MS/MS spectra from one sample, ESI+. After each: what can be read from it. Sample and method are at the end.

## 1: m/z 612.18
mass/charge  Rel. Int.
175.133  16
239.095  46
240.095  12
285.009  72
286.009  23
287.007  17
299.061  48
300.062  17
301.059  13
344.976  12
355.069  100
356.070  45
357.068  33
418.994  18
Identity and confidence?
Reads as siloxane background ion. Observed at 3202 s.

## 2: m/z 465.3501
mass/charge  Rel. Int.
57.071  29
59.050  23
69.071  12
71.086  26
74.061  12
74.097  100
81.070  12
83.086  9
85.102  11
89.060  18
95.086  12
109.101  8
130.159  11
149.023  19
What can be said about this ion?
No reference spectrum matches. No formula scored well. Fragments with one fitting formula: 130.159 C8H20N+, 109.101 C8H13+, 95.086 C7H11+, 89.060 C4H9O2+, 85.102 C6H13+, 83.086 C6H11+, 81.070 C6H9+, 74.097 C4H12N+, 74.061 C3H8NO+, 71.086 C5H11+, 69.071 C5H9+, 59.050 C3H7O+, 57.071 C4H9+. Commonly read as 89.060 (polyethylene glycol unit), though other structures fit. Observed at 3203 s.

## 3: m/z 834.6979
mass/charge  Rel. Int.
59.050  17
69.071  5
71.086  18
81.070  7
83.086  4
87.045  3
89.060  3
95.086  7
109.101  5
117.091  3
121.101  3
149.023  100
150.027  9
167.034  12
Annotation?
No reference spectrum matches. No formula scored well. Fragments with one fitting formula: 95.086 C7H11+, 81.070 C6H9+, 71.086 C5H11+, 59.050 C3H7O+. Observed at 3202 s.

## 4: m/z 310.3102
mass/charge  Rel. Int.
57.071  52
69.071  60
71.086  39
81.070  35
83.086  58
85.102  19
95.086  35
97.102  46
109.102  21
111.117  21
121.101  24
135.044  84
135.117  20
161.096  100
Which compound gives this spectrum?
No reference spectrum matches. No formula scored well. Fragments with one fitting formula: 111.117 C8H15+, 109.102 C8H13+, 97.102 C7H13+, 95.086 C7H11+, 85.102 C6H13+, 83.086 C6H11+, 81.070 C6H9+, 71.086 C5H11+, 69.071 C5H9+, 57.071 C4H9+. Observed at 3207 s.

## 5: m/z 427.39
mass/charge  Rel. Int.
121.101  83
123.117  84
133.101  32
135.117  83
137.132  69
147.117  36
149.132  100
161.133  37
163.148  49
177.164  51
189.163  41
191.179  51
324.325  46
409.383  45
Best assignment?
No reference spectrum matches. No formula scored well. Fragments with one fitting formula: 161.133 C12H17+, 147.117 C11H15+, 135.117 C10H15+, 123.117 C9H15+, 121.101 C9H13+. Observed at 3202 s.

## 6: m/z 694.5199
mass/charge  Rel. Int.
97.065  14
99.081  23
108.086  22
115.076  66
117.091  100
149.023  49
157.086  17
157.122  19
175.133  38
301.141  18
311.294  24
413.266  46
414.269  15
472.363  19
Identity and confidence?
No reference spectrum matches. No formula scored well. Fragments with one fitting formula: 117.091 C6H13O2+, 115.076 C6H11O2+, 99.081 C6H11O+, 97.065 C6H9O+. Observed at 3202 s.

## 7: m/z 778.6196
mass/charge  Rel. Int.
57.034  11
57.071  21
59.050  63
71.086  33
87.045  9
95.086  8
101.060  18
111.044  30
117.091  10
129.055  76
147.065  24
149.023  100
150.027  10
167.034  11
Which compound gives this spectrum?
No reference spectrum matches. No formula scored well. Fragments with one fitting formula: 117.091 C6H13O2+, 111.044 C6H7O2+, 101.060 C5H9O2+, 95.086 C7H11+, 87.045 C4H7O2+, 71.086 C5H11+, 59.050 C3H7O+, 57.071 C4H9+, 57.034 C3H5O+. Observed at 3201 s.

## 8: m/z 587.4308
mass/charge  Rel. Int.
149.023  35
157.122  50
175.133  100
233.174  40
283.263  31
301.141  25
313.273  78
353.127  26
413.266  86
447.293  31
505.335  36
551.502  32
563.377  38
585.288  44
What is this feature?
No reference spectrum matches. No formula scored well. Observed at 3202 s.

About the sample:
Organism or sample type: Theonella swinhoei
Mass spectrometer: Q Exactive
Preparation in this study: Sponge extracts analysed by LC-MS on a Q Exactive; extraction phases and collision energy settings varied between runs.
Project: Theonella swinhoei (white chemotype)
